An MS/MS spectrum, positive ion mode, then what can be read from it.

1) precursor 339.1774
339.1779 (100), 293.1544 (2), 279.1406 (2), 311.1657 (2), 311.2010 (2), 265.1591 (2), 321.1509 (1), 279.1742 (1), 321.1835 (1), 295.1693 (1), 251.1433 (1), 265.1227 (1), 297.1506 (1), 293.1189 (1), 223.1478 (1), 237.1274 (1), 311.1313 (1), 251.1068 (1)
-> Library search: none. Formula: undetermined. Retention 7.5 min.

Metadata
Source given for the study: environmental samples
MS platform: Q Exactive
Setting: GOSHIP cruise, Pacific, deep water (>500 m)
Material: deep seawater dissolved organic matter
Study: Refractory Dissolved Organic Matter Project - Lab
Tags: dissolved organic matter
Repository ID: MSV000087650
